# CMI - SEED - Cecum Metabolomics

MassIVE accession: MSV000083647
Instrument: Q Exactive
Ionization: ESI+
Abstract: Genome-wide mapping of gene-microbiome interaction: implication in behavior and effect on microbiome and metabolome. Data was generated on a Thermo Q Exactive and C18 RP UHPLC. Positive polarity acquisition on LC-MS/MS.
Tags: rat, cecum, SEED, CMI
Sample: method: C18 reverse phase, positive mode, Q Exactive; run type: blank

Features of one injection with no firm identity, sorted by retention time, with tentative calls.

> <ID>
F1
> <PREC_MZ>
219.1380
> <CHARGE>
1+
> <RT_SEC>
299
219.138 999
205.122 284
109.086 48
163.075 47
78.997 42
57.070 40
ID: Mass differences fit C4H8 to 163.075. Likely formula C14H18O2 ([M+H]+, ion C14H19O2+).
Ranked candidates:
- 8-tert-butyl-2,3,5,6-tetrahydrofuro[3,2-f][1]benzofuran, CC(C)(C)c1c2c(cc3c1OCC3)CCO2 as [M+H]+: 9%
- 2-methoxy-2,5,7,8-tetramethyl-3,4-dihydrochromen-6-ol, COC1(C)CCc2c(C)c(O)c(C)c(C)c2O1 as [M+H-H2O]+: 6%
- 1-[4-(1-butoxyethenyl)phenyl]ethanone, C=C(OCCCC)c1ccc(C(C)=O)cc1 as [M+H]+: 6%
- 7-tert-butyl-3,4-dihydro-2H-1-benzoxepin-5-one, CC(C)(C)c1ccc2c(c1)C(=O)CCCO2 as [M+H]+: 4%
- not listed: 75%

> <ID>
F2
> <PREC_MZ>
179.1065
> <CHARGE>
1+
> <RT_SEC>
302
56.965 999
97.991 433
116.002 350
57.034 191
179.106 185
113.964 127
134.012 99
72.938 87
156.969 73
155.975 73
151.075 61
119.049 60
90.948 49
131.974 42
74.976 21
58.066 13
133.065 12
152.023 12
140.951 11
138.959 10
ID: Tentative composition C11H15O2+. The call may need more than this one scan. Much of the strong signal is not assigned to this ion.

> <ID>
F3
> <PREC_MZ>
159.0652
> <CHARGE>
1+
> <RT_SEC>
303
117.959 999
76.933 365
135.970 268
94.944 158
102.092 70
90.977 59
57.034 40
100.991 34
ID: Reads as inorganic or metal-containing ion.

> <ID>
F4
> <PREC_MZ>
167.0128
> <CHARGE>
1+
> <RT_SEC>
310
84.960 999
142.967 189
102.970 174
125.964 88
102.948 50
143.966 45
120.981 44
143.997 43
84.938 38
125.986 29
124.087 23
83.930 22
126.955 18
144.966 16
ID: Reads as inorganic or metal-containing ion.

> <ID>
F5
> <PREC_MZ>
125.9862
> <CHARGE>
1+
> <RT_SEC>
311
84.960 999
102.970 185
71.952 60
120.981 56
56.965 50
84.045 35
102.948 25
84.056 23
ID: Probably not a sample metabolite as such: calcium adduct ion, CaC3H4NO2+.

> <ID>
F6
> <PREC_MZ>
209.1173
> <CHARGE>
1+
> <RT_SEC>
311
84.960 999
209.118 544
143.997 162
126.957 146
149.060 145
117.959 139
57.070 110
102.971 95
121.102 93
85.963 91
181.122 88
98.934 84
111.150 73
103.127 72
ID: Ion formula C12H17O3+; adduct and structure open. This scan alone may not settle the call.

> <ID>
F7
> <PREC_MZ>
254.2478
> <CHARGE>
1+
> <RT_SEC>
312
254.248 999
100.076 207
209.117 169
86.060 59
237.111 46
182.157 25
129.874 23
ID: Tentative composition C16H32NO+.

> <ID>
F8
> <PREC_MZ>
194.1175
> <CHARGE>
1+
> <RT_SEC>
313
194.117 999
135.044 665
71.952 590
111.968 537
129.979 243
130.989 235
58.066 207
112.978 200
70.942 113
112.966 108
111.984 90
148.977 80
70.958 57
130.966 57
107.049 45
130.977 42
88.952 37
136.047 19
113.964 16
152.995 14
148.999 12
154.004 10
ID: Mass differences fit C3H9N to 135.044. Likely formula C11H16NO2 ([M]+, ion C11H16NO2+). Much of the strong signal is not assigned to this ion.

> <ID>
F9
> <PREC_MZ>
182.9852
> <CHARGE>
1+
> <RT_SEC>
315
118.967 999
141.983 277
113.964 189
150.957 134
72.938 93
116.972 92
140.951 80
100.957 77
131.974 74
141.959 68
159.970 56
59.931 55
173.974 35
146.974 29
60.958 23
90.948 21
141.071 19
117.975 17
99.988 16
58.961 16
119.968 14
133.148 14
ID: Reads as inorganic or metal-containing ion.

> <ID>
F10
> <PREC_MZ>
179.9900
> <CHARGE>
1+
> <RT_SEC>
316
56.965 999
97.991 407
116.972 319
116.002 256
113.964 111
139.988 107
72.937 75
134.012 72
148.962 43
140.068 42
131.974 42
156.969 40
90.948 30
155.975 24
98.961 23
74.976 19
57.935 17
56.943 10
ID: Reads as inorganic or metal-containing ion.

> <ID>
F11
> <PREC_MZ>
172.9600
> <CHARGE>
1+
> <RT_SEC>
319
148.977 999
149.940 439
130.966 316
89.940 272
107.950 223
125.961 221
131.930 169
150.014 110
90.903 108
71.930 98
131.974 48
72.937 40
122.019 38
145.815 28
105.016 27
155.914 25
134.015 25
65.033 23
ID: Reads as inorganic or metal-containing ion.

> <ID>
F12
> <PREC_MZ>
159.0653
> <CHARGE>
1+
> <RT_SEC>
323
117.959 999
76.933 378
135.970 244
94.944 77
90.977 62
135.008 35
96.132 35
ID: Reads as inorganic or metal-containing ion.

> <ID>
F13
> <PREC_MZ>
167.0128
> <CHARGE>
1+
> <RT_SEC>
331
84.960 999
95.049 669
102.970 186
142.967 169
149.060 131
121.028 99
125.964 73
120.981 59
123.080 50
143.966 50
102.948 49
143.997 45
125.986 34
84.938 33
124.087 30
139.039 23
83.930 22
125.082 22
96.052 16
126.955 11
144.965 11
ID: Reads as inorganic or metal-containing ion.

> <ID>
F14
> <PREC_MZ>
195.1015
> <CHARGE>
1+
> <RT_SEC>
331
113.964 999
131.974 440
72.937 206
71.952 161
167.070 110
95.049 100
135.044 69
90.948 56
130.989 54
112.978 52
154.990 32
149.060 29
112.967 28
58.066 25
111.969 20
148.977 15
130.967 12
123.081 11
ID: Mass differences fit C2H4 to 167.070. Likely formula C11H14O3 ([M+H]+, ion C11H15O3+). Much of the strong signal is not assigned to this ion.

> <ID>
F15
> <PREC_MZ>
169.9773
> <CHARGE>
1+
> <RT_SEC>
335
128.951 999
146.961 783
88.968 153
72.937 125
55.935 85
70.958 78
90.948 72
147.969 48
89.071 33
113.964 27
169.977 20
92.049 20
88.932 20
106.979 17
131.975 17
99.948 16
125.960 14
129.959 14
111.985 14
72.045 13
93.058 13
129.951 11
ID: Reads as inorganic or metal-containing ion.

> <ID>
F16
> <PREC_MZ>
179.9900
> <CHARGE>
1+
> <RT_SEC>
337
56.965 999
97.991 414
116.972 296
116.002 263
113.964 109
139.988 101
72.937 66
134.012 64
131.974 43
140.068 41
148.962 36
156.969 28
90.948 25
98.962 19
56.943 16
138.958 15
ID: Reads as inorganic or metal-containing ion.

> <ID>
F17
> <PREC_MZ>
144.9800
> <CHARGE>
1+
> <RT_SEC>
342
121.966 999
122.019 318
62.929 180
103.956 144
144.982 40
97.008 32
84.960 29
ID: Reads as inorganic or metal-containing ion.

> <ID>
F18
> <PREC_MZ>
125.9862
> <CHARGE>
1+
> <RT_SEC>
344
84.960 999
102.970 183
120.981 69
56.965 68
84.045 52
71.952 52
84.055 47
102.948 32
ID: Probably not a sample metabolite as such: calcium adduct ion, CaC3H4NO2+.

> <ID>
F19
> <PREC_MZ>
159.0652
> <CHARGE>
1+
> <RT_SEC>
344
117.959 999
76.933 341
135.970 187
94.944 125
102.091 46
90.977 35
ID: Reads as inorganic or metal-containing ion.

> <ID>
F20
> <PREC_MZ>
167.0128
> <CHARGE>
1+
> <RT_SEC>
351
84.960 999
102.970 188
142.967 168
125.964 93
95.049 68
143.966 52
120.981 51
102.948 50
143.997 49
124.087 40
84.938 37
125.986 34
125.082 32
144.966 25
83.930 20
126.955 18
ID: Reads as inorganic or metal-containing ion.

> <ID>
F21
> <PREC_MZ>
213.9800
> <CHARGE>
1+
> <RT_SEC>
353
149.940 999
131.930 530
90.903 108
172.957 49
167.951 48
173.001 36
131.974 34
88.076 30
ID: Reads as inorganic or metal-containing ion.

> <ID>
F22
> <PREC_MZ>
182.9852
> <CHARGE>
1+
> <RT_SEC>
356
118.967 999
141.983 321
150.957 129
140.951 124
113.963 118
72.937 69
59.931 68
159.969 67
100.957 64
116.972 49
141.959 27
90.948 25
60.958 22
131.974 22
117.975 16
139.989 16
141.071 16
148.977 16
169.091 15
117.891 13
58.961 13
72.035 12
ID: Reads as inorganic or metal-containing ion.
